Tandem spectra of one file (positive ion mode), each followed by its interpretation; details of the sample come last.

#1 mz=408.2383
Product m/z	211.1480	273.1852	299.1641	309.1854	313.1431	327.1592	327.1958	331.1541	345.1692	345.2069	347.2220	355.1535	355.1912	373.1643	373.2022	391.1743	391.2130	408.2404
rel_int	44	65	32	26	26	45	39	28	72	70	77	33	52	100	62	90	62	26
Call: Likely formula C22H30O6 ([M+NH4]+, ion C22H34NO6+). Observed at 449 s.
Peak formulas, by exact mass: 408.2404 C22H34NO6+ precursor; 391.2130 C22H31O6+ (loss of NH3); 373.2022 C22H29O5+ (loss of H2O + NH3); 355.1912 C22H27O4+ (loss of 2 H2O + NH3); 347.2220 C21H31O4+ (loss of CH3NO2); 345.2069 C21H29O4+ (loss of CH5NO2); 345.1692 C20H25O5+ (loss of C2H9NO); 331.1541 C19H23O5+ (loss of C3H11NO); 327.1958 C21H27O3+ (loss of CH7NO3); 327.1592 C20H23O4+ (loss of C2H11NO2); 313.1431 C19H21O4+ (loss of C3H13NO2); 309.1854 C21H25O2+ (loss of CH9NO4); 299.1641 C19H23O3+; 273.1852 C18H25O2+; 211.1480 C16H19+

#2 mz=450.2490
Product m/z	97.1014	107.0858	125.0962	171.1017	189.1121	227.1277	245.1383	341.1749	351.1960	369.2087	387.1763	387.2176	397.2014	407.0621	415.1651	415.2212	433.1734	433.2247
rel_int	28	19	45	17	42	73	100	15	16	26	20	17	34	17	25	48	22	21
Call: Likely formula C24H32O7 ([M+NH4]+, ion C24H36NO7+). Observed at 463 s.
Peak formulas, by exact mass: 397.2014 C24H29O5+ (loss of 2 H2O + NH3); 387.2176 C23H31O5+ (loss of CH5NO2); 351.1960 C23H27O3+ (loss of CH9NO4); 341.1749 C21H25O4+; 245.1383 C12H21O5+; 227.1277 C12H19O4+; 189.1121 C9H17O4+; 171.1017 C9H15O3+; 125.0962 C8H13O+; 107.0858 C8H11+; 97.1014 C7H13+

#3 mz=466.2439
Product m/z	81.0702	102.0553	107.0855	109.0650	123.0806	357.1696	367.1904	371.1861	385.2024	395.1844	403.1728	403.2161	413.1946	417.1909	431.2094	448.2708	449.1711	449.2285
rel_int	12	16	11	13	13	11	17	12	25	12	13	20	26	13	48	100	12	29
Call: Likely formula C24H32O8 ([M+NH4]+, ion C24H36NO8+). Observed at 442 s.

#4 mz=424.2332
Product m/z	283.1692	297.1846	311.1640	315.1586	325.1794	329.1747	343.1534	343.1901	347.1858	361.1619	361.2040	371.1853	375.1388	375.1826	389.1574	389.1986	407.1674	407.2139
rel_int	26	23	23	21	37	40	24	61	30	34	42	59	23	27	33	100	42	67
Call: Likely formula C22H30O7 ([M+NH4]+, ion C22H34NO7+). Observed at 458 s.
Peak formulas, by exact mass: 371.1853 C22H27O5+ (loss of 2 H2O + NH3); 347.1858 C20H27O5+ (loss of C2H7NO2); 343.1901 C21H27O4+ (loss of CH7NO3); 343.1534 C20H23O5+ (loss of C2H11NO2); 329.1747 C20H25O4+ (loss of C2H9NO3); 325.1794 C21H25O3+ (loss of CH9NO4); 315.1586 C19H23O4+; 311.1640 C20H23O3+; 297.1846 C20H25O2+; 283.1692 C19H23O2+

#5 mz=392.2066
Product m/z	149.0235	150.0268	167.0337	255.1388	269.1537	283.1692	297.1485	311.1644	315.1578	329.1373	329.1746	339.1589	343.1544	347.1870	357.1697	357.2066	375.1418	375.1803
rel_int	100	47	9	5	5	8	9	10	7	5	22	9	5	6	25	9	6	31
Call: Likely formula C21H26O6 ([M+NH4]+, ion C21H30NO6+). Observed at 462 s.
Peak formulas, by exact mass: 375.1803 C21H27O6+ (loss of NH3); 357.1697 C21H25O5+ (loss of H2O + NH3); 343.1544 C20H23O5+ (loss of CH7NO); 339.1589 C21H23O4+ (loss of 2 H2O + NH3); 329.1746 C20H25O4+ (loss of CH5NO2); 311.1644 C20H23O3+ (loss of CH7NO3); 297.1485 C19H21O3+ (loss of C2H9NO3); 283.1692 C19H23O2+; 269.1537 C18H21O2+; 255.1388 C17H19O2+; 167.0337 C8H7O4+; 149.0235 C8H5O3+

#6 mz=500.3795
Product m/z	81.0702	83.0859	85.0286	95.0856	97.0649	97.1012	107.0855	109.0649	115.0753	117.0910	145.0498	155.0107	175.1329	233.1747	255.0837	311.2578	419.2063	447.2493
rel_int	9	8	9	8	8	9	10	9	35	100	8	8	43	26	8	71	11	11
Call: [M+NH4]+ of C24H50O9; probably PPG (8), CC(O)COC(C)COC(C)COC(C)COC(C)COC(C)COC(C)COC(C)CO or a near isomer. Observed at 464 s.
Ranked candidates for C24H50O9 [M+NH4]+: PPG (8), CC(O)COC(C)COC(C)COC(C)COC(C)COC(C)COC(C)COC(C)CO (0.43); something else (0.57)
Peak formulas, by exact mass: 233.1747 C12H25O4+; 175.1329 C9H19O3+; 145.0498 C6H9O4+; 117.0910 C6H13O2+; 115.0753 C6H11O2+; 109.0649 C7H9O+; 107.0855 C8H11+; 97.1012 C7H13+; 97.0649 C6H9O+; 95.0856 C7H11+; 85.0286 C4H5O2+; 83.0859 C6H11+; 81.0702 C6H9+

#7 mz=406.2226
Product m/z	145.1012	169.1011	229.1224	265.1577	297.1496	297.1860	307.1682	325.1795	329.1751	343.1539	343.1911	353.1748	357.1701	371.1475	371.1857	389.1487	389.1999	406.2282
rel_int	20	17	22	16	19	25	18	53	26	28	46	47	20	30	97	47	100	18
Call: Likely formula C22H28O6 ([M+NH4]+, ion C22H32NO6+). Observed at 455 s.
Peak formulas, by exact mass: 371.1857 C22H27O5+ (loss of H2O + NH3); 357.1701 C21H25O5+ (loss of CH7NO); 353.1748 C22H25O4+ (loss of 2 H2O + NH3); 343.1911 C21H27O4+ (loss of CH5NO2); 343.1539 C20H23O5+ (loss of C2H9NO); 329.1751 C20H25O4+ (loss of C2H7NO2); 325.1795 C21H25O3+ (loss of CH7NO3); 297.1860 C20H25O2+; 297.1496 C19H21O3+; 229.1224 C15H17O2+; 169.1011 C13H13+; 145.1012 C11H13+

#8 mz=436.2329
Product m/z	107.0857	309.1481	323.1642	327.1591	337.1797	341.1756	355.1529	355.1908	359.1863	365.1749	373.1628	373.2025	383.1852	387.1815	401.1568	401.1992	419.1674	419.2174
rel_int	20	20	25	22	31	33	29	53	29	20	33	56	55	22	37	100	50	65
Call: Likely formula C23H30O7 ([M+NH4]+, ion C23H34NO7+). Observed at 443 s.
Peak formulas, by exact mass: 387.1815 C22H27O6+ (loss of CH7NO); 383.1852 C23H27O5+ (loss of 2 H2O + NH3); 365.1749 C23H25O4+ (loss of H9NO3); 359.1863 C21H27O5+ (loss of C2H7NO2); 355.1908 C22H27O4+ (loss of CH7NO3); 341.1756 C21H25O4+ (loss of C2H9NO3); 337.1797 C22H25O3+ (loss of CH9NO4); 327.1591 C20H23O4+; 323.1642 C21H23O3+; 309.1481 C20H21O3+; 107.0857 C8H11+

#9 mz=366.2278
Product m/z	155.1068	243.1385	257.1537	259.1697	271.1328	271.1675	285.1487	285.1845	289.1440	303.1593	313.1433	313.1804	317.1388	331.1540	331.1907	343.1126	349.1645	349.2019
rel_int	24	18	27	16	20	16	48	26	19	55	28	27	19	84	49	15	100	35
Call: Likely formula C20H28O5 ([M+NH4]+, ion C20H32NO5+). Observed at 447 s.
Peak formulas, by exact mass: 349.2019 C20H29O5+ (loss of NH3); 331.1907 C20H27O4+ (loss of H2O + NH3); 313.1804 C20H25O3+ (loss of 2 H2O + NH3); 303.1593 C18H23O4+ (loss of C2H9NO); 289.1440 C17H21O4+ (loss of C3H11NO); 285.1845 C19H25O2+ (loss of CH7NO3); 285.1487 C18H21O3+ (loss of C2H11NO2); 271.1328 C17H19O3+ (loss of C3H13NO2); 259.1697 C17H23O2+; 257.1537 C17H21O2+; 155.1068 C9H15O2+

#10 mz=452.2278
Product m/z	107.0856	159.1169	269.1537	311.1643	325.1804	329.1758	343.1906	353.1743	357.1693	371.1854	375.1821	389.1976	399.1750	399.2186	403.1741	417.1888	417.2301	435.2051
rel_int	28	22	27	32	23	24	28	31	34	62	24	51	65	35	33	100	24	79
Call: Likely formula C23H30O8 ([M+NH4]+, ion C23H34NO8+). Observed at 441 s.
Peak formulas, by exact mass: 371.1854 C22H27O5+ (loss of CH7NO3); 357.1693 C21H25O5+ (loss of C2H9NO3); 353.1743 C22H25O4+ (loss of CH9NO4); 343.1906 C21H27O4+; 329.1758 C20H25O4+; 325.1804 C21H25O3+; 311.1643 C20H23O3+; 269.1537 C18H21O2+; 159.1169 C12H15+; 107.0856 C8H11+

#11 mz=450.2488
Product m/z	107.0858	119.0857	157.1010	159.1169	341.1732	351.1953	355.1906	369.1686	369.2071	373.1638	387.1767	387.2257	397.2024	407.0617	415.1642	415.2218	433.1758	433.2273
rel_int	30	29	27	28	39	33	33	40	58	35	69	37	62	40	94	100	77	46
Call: Ion formula C24H36NO7+; adduct and structure open. Observed at 449 s.

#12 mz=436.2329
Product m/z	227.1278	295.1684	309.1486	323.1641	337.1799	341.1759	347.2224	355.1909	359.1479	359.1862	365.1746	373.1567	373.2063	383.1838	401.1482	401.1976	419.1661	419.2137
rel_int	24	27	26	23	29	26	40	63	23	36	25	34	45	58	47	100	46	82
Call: Likely formula C23H30O7 ([M+NH4]+, ion C23H34NO7+). Observed at 438 s.
Peak formulas, by exact mass: 365.1746 C23H25O4+ (loss of H9NO3); 359.1862 C21H27O5+ (loss of C2H7NO2); 355.1909 C22H27O4+ (loss of CH7NO3); 347.2224 C21H31O4+ (loss of C2H3NO3); 341.1759 C21H25O4+ (loss of C2H9NO3); 337.1799 C22H25O3+ (loss of CH9NO4); 323.1641 C21H23O3+; 309.1486 C20H21O3+; 227.1278 C12H19O4+

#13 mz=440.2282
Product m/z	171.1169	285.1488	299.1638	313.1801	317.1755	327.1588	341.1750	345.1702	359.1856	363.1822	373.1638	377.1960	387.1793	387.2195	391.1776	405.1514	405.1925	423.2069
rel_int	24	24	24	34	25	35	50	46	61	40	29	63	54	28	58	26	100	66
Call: Likely formula C22H30O8 ([M+NH4]+, ion C22H34NO8+). Observed at 450 s.
Peak formulas, by exact mass: 377.1960 C21H29O6+ (loss of CH5NO2); 359.1856 C21H27O5+ (loss of CH7NO3); 345.1702 C20H25O5+ (loss of C2H9NO3); 341.1750 C21H25O4+ (loss of CH9NO4); 327.1588 C20H23O4+; 317.1755 C19H25O4+; 313.1801 C20H25O3+; 299.1638 C19H23O3+; 171.1169 C13H15+

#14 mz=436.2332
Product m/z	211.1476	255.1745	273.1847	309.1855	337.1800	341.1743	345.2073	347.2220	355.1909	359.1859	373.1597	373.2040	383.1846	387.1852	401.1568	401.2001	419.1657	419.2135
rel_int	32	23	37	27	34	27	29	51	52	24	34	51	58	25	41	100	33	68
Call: Likely formula C23H30O7 ([M+NH4]+, ion C23H34NO7+). Observed at 449 s.
Peak formulas, by exact mass: 383.1846 C23H27O5+ (loss of 2 H2O + NH3); 359.1859 C21H27O5+ (loss of C2H7NO2); 355.1909 C22H27O4+ (loss of CH7NO3); 347.2220 C21H31O4+ (loss of C2H3NO3); 345.2073 C21H29O4+ (loss of C2H5NO3); 341.1743 C21H25O4+ (loss of C2H9NO3); 337.1800 C22H25O3+ (loss of CH9NO4); 309.1855 C21H25O2+; 273.1847 C18H25O2+; 255.1745 C18H23O+; 211.1476 C16H19+

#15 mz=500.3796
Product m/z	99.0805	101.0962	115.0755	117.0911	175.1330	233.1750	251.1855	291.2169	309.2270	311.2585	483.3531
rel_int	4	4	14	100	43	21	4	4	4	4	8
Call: [M+NH4]+ of C24H50O9, probably PPG (8), CC(O)COC(C)COC(C)COC(C)COC(C)COC(C)COC(C)COC(C)CO. Observed at 458 s.
Ranked candidates for C24H50O9 [M+NH4]+: PPG (8), CC(O)COC(C)COC(C)COC(C)COC(C)COC(C)COC(C)COC(C)CO (0.77); OCCCOCCCOCCCOCCCOCCCOCCCOCCCOCCCO (0.05); CC(O)COC(C)COC(C)COC(C)COCC(C)OCC(C)OCC(C)OCC(C)O (0.04); something else (0.14)
Peak formulas, by exact mass: 483.3531 C24H51O9+ (loss of NH3); 251.1855 C12H27O5+; 233.1750 C12H25O4+; 175.1330 C9H19O3+; 117.0911 C6H13O2+; 115.0755 C6H11O2+; 101.0962 C6H13O+; 99.0805 C6H11O+

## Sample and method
Source given for the study: Ocean Environmental Samples
MS platform: Q Exactive
Study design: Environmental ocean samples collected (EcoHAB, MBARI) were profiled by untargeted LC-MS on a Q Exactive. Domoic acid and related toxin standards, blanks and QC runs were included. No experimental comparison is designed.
Method: Q Exactive
Data set: 220420 EcoHABMBARI0421 EnvMetabOrbi
